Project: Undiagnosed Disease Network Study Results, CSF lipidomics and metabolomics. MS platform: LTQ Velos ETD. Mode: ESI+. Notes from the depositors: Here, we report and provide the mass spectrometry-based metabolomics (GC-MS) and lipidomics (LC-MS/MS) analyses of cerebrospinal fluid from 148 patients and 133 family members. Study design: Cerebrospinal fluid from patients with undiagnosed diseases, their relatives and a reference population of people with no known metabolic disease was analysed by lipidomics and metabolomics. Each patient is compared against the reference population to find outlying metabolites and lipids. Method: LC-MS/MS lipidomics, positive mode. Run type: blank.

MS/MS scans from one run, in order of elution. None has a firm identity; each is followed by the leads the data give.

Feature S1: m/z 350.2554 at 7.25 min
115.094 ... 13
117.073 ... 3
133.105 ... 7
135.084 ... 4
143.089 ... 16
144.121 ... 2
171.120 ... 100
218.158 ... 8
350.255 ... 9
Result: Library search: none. Candidate ion formulas, none certain: C18H40NOS2+, score 0.13.

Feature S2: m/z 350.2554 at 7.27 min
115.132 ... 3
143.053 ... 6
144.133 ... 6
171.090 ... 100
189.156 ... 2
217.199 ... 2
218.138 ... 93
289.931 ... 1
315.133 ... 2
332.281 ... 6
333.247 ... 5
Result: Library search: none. Candidate ion formulas, none certain: C17H36NO6+, score 0.32.

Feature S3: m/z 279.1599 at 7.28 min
94.075 ... 1
149.024 ... 100 "C8H5O3+"
174.010 ... 2
180.836 ... 1
279.158 ... 10 "precursor"
Result: Ion C16H23O4+, likely [M+H]+ of C16H22O4; structure open.
Candidates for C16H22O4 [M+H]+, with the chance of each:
  Octyl hydrogen phthalate, CCCCCCCCOC(=O)c1ccccc1C(=O)O 0.25
  Diisobutyl phthalate, CC(C)COC(=O)c1ccccc1C(=O)OCC(C)C 0.06
  Dibutyl phthalate, CCCCOC(=O)c1ccccc1C(=O)OCCCC 0.05
  not listed 0.64

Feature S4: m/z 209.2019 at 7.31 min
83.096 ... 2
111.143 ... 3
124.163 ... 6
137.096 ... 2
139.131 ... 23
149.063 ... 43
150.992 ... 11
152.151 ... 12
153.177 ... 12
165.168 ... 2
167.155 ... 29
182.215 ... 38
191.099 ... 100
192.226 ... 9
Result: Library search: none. No formula scored well. Precursor loses C3H6 to 167.155. Fragments with one fitting formula: 167.155 C10H19N2+.

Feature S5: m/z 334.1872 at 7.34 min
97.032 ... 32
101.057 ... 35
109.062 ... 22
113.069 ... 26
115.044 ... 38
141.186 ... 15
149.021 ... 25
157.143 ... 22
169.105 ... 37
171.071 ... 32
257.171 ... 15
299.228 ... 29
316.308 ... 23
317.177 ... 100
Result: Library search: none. No formula scored well.

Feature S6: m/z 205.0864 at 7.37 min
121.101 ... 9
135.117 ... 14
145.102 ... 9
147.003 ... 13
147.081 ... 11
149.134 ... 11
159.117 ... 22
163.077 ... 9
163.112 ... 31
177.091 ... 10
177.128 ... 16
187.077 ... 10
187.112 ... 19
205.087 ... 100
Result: Ion formula probably C12H13O3+. This scan alone may not settle the call.

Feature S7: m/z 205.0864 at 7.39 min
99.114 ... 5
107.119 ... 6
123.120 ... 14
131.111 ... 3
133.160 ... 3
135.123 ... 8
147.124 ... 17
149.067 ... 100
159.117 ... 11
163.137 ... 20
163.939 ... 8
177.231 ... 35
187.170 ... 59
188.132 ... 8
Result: Ion formula probably C12H13O3+. This scan alone may not settle the call. Much of the strong signal is not assigned to this ion.

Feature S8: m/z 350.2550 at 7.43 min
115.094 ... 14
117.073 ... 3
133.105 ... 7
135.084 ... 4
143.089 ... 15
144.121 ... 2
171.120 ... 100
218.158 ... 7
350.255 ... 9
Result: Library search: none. Candidate ion formulas, none certain: C18H40NOS2+, score 0.13.

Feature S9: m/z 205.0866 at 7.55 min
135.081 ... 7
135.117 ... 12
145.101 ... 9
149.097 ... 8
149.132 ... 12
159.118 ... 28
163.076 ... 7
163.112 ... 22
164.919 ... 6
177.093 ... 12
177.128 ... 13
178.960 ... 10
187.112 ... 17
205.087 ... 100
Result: Ion formula probably C12H13O3+. This scan alone may not settle the call.

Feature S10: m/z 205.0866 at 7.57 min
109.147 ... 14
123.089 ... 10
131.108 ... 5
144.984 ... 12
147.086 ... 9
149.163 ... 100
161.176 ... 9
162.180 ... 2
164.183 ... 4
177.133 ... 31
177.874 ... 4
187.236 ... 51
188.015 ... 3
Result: Ion formula probably C12H13O3+. This scan alone may not settle the call. Much of the strong signal is not assigned to this ion.

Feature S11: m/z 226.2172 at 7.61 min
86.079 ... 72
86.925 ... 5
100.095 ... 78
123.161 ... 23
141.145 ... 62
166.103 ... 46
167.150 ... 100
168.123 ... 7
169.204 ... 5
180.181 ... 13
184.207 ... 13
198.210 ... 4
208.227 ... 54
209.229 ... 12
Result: Ion formula probably C14H28NO+. This scan alone may not settle the call. Much of the strong signal is not assigned to this ion.

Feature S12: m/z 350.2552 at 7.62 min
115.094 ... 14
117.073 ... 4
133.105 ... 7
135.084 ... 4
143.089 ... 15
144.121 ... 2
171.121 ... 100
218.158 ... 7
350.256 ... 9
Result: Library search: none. Candidate ion formulas, none certain: C18H40NOS2+, score 0.13.

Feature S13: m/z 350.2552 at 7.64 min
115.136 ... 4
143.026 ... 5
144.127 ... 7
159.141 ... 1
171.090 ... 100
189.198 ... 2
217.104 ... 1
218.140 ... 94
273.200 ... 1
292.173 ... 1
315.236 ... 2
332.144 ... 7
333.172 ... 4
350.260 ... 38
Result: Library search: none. Candidate ion formulas, none certain: C17H36NO6+, score 0.23.

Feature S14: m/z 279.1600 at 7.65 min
109.102 ... 2
123.115 ... 2
124.002 ... 1
137.097 ... 2
149.024 ... 100 "C8H5O3+"
164.913 ... 1
191.142 ... 2
215.875 ... 1
221.121 ... 2
261.224 ... 2
279.159 ... 13 "precursor"
Result: [M+H]+ of C16H22O4; a weak lead is Dibutyl phthalate, CCCCOC(=O)c1ccccc1C(=O)OCCCC or something close to it. Class: Benzene and substituted derivatives.
Candidates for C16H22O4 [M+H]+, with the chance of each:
  Dibutyl phthalate, CCCCOC(=O)c1ccccc1C(=O)OCCCC 0.52
  Diisobutyl phthalate, CC(C)COC(=O)c1ccccc1C(=O)OCC(C)C 0.07
  MEHP, CCCCC(CC)COC(=O)c1ccccc1C(=O)O 0.05
  not listed 0.36

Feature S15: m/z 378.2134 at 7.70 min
97.065 ... 100 "C6H9O+"
99.044 ... 73 "C5H7O2+"
101.060 ... 63 "C5H9O2+"
113.059 ... 63 "C6H9O2+"
123.080 ... 55 "C8H11O+"
126.949 ... 50
131.071 ... 46 "C6H11O3+"
131.939 ... 46
141.092 ... 46 "C8H13O2+"
142.098 ... 41
197.232 ... 40
218.786 ... 39
337.197 ... 42
360.114 ... 51
Result: Ion formula probably C17H32NO8+. This spectrum alone may not be enough to confirm it.
